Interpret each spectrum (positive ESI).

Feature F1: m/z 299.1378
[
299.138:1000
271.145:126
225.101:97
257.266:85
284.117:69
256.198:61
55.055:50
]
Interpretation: Best ion formula, uncertain: C17H19N2O3+. This scan alone may not settle the call. Observed at 8.5 min.
Peaks:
- 55.055 = C4H7+
- 225.101 = C14H13N2O+ (C3H6O2 lost)
- 271.145 = C16H19N2O2+ (CO lost)
- 299.138 = C17H19N2O3+ (precursor)

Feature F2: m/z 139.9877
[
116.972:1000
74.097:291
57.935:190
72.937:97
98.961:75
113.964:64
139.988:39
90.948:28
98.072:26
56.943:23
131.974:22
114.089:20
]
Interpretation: Reads as inorganic or metal-containing ion. This scan alone may not settle the call. Observed at 8.5 min.

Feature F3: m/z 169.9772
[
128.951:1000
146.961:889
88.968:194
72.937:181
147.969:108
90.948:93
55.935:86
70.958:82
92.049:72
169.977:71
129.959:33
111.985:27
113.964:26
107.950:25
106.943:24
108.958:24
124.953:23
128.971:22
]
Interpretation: Reads as inorganic or metal-containing ion. Observed at 8.6 min.

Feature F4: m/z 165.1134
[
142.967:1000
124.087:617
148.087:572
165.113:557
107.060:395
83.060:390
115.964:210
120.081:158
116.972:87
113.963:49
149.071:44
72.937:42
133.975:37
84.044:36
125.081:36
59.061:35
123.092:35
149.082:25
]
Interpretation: Best ion formula, uncertain: C8H13N4+. Observed at 8.2 min.
Peaks:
- 83.060 = C4H7N2+ (C4H6N2 lost)
- 107.060 = C6H7N2+ (C2H6N2 lost)
- 124.087 = C6H10N3+ (C2H3N lost)
- 148.087 = C8H10N3+ (NH3 lost)
- 165.113 = C8H13N4+ (precursor)

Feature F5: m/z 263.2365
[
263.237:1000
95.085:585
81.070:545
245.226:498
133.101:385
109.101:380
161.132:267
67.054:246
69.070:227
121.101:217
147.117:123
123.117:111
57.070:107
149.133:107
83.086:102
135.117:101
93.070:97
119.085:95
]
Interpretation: The ion is C18H31O+. Likely class: Fatty Acyls. Observed at 8.5 min.
Peaks:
- 57.070 = C4H9+
- 67.054 = C5H7+
- 69.070 = C5H9+
- 81.070 = C6H9+
- 83.086 = C6H11+
- 93.070 = C7H9+
- 95.085 = C7H11+
- 109.101 = C8H13+
- 119.085 = C9H11+
- 121.101 = C9H13+
- 123.117 = C9H15+
- 133.101 = C10H13+
- 135.117 = C10H15+
- 147.117 = C11H15+
- 149.133 = C11H17+
- 161.132 = C12H17+
- 245.226 = C18H29+ (H2O lost)
- 263.237 = C18H31O+ (precursor)

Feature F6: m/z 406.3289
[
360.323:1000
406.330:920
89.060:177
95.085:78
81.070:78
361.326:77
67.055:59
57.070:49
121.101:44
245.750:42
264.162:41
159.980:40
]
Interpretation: Best ion formula, uncertain: C23H45NNaO3+. This scan alone may not settle the call. Observed at 8.3 min.
Structure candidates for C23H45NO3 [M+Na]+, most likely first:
- 0.05 11-(dodecanoylamino)undecanoic acid, CCCCCCCCCCCC(=O)NCCCCCCCCCCC(=O)O
- 0.03 Serinolamide A, CCCCCCCCCCCCCC=CCCC(=O)N(C)C(CO)COC
- 0.92 other
Peaks:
- 57.070 = C4H9+
- 67.055 = C5H7+
- 81.070 = C6H9+
- 95.085 = C7H11+
- 121.101 = C9H13+
- 360.323 = C22H43NNaO+ (CH2O2 lost)
- 406.330 = C23H45NNaO3+ (precursor)

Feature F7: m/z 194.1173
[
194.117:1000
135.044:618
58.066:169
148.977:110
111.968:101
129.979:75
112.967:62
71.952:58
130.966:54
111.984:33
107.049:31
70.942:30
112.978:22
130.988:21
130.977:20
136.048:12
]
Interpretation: Tentatively (4-carboxyphenyl)methyl-trimethylazanium, C[N+](C)(C)Cc1ccc(C(=O)O)cc1 (C11H16NO2, [M]+). Observed at 8.2 min.
Structure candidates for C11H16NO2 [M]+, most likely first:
- 0.53 (4-carboxyphenyl)methyl-trimethylazanium, C[N+](C)(C)Cc1ccc(C(=O)O)cc1
- 0.47 other
Peaks:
- 58.066 = C3H8N+
- 107.049 = C7H7O+ (C4H9NO lost)
- 135.044 = C8H7O2+ (C3H9N lost)
- 194.117 = C11H16NO2+ (precursor)

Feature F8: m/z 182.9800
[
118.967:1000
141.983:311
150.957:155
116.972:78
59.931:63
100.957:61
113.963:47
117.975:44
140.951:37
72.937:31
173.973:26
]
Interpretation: Reads as inorganic or metal-containing ion. Observed at 8.2 min.

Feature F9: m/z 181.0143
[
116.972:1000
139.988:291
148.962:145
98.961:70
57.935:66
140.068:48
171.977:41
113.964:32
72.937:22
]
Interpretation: Reads as inorganic or metal-containing ion. Observed at 8.3 min.

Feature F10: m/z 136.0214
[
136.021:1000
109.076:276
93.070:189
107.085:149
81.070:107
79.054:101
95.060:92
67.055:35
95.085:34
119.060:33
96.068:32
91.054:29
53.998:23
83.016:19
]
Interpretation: Best ion formula, uncertain: C7H6NS+. Observed at 8.4 min.

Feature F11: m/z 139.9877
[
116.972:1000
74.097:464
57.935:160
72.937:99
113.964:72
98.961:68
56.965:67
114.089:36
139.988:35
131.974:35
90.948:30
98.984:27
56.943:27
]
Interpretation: Reads as inorganic or metal-containing ion. This scan alone may not settle the call. Observed at 8.0 min.

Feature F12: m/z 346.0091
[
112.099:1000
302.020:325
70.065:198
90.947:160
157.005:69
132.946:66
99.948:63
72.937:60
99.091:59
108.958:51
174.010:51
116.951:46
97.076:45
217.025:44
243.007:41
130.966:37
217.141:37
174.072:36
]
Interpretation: Reads as iron adduct ion (FeC10H14N2O8+). Observed at 8.3 min.

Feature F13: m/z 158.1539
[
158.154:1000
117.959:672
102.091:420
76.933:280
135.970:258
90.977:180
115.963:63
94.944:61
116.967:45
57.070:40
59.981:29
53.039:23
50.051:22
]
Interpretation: Likely formula C9H19NO ([M+H]+, ion C9H20NO+). Observed at 8.5 min.

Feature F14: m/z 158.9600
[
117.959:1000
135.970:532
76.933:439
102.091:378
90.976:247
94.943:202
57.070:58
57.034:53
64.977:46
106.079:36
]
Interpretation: Reads as inorganic or metal-containing ion. Observed at 8.5 min.

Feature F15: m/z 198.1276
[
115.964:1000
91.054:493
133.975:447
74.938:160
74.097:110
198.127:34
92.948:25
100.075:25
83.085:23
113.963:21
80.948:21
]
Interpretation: The ion is C14H16N+. Some main peaks are unassigned, so the spectrum may be mixed. Observed at 8.4 min.

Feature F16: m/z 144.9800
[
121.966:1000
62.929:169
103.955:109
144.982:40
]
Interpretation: Reads as inorganic or metal-containing ion. This scan alone may not settle the call. Observed at 8.2 min.

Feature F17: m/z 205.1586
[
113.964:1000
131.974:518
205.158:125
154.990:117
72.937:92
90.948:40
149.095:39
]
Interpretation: Best ion formula, uncertain: C14H21O+. This ion alone may not settle the call. Some main peaks are unassigned, so the spectrum may be mixed. Observed at 8.2 min.

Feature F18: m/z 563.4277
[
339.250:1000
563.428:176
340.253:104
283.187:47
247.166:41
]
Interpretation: Best ion formula, uncertain: C32H60NaO6+. Observed at 8.5 min.
Peaks:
- 247.166 = C14H24NaO2+
- 283.187 = C14H28NaO4+
- 339.250 = C18H36NaO4+
- 563.428 = C32H60NaO6+ (precursor)

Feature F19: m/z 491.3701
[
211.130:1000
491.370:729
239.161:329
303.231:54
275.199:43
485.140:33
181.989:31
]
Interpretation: Not annotated. Observed at 8.5 min.

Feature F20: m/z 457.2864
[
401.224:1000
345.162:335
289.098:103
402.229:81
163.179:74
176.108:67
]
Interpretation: Likely formula C28H41O3P ([M+H]+, ion C28H42O3P+). Observed at 8.7 min.
Structure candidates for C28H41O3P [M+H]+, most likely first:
- 0.27 CC(C)(C)c1cc(C(C)(C)C)c2op(O)oc3c(C(C)(C)C)cc(C(C)(C)C)cc3c2c1
- 0.73 other
Peaks:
- 289.098 = C16H18O3P+
- 345.162 = C20H26O3P+
- 401.224 = C24H34O3P+ (C4H8 lost)

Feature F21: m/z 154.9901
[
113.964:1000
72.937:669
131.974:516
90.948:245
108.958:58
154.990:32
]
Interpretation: Reads as inorganic or metal-containing ion. Observed at 8.3 min.

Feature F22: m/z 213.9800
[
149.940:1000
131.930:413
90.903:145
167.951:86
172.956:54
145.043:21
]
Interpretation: Reads as inorganic or metal-containing ion. Observed at 8.4 min.

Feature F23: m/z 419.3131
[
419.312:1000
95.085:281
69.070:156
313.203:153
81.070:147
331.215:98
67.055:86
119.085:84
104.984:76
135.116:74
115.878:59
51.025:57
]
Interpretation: Best ion formula, uncertain: C24H44NaO4+. Observed at 8.2 min.
Peaks:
- 67.055 = C5H7+
- 69.070 = C5H9+
- 81.070 = C6H9+
- 95.085 = C7H11+
- 119.085 = C9H11+
- 135.116 = C10H15+
- 419.312 = C24H44NaO4+ (precursor)

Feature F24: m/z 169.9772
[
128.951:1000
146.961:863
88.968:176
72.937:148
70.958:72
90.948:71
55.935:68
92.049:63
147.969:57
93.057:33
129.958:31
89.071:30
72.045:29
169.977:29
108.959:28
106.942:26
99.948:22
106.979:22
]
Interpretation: Reads as inorganic or metal-containing ion. Observed at 8.1 min.

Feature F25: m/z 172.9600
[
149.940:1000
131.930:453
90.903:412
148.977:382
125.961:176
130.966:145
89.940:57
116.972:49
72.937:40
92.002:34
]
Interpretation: Reads as inorganic or metal-containing ion. Observed at 8.5 min.

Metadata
Organism or sample type: Homo sapiens
Mass spectrometer: Q Exactive
Study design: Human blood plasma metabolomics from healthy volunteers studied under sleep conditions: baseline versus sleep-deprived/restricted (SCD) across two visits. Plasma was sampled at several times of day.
Sample metadata: sampling clock time: 11:15; material: blood plasma; time: Visit2; method: C18 positive mode Q Exactive; extract: methanol-water (4:1); clinical group: sleep deprivation
Title: ONR Primary - Human-Plasma
